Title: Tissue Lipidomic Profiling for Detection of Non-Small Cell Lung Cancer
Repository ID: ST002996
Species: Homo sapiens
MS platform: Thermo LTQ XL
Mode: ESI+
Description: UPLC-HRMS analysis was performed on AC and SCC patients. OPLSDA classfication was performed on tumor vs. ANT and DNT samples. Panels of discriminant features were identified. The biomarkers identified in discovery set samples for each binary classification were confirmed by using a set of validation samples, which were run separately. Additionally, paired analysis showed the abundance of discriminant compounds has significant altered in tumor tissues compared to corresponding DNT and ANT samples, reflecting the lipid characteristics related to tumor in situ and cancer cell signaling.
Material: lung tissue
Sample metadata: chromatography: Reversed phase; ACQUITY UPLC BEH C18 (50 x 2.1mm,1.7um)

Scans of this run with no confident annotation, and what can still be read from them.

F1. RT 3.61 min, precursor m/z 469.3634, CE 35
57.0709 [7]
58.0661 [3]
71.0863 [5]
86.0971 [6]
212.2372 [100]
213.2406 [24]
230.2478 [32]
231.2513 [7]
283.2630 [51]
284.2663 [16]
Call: Ranked ion formulas (unconfirmed): C26H49N2O5+ (score 0.44, explains 60%).

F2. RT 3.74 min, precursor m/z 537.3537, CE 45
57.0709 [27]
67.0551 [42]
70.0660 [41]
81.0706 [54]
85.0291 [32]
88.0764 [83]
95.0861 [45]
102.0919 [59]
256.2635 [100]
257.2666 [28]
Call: By mass alone: 102.0919 C5H12NO+, 95.0861 C7H11+.

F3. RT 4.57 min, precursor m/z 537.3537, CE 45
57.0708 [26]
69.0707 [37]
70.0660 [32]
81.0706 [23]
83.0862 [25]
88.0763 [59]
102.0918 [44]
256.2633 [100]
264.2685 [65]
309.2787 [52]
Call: By mass alone: 102.0918 C5H12NO+, 88.0763 C4H10NO+. Ranked ion formulas (unconfirmed): C29H49N2O7+ (score 0.14, explains 52%).

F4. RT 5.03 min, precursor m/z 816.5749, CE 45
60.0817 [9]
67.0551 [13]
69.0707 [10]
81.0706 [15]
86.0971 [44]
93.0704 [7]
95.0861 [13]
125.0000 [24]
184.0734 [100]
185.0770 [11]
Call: Probably PC 36:3;O2, C44H82NO10P, as [M+H]+.
Peak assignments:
- 184.0734: C5H15NO4P+
- 125.0000: C2H6O4P+
- 95.0861: C7H11+
- 93.0704: C7H9+
- 86.0971: C5H12N+
- 81.0706: C6H9+
- 69.0707: C5H9+
- 67.0551: C5H7+
- 60.0817: C3H10N+

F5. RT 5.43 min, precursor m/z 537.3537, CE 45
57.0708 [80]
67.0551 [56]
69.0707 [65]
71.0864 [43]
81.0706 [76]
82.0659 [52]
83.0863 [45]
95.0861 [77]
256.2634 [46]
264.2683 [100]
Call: By mass alone: 95.0861 C7H11+.

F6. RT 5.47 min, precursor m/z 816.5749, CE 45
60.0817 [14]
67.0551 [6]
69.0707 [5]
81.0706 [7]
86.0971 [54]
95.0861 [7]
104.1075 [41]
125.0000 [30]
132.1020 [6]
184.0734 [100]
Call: Ion formula probably C44H83NO10P+. Class: Glycerophospholipids.
Peak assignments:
- 184.0734: C5H15NO4P+
- 132.1020: C6H14NO2+
- 125.0000: C2H6O4P+
- 104.1075: C5H14NO+
- 95.0861: C7H11+
- 86.0971: C5H12N+
- 81.0706: C6H9+
- 69.0707: C5H9+
- 67.0551: C5H7+
- 60.0817: C3H10N+

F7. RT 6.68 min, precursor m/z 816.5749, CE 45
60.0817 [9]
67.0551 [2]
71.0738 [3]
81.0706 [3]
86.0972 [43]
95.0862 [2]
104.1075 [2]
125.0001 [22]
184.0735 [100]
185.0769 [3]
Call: Ion formula probably C44H83NO10P+. Class: Glycerophospholipids.
Peak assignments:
- 184.0735: C5H15NO4P+
- 125.0001: C2H6O4P+
- 86.0972: C5H12N+
- 60.0817: C3H10N+
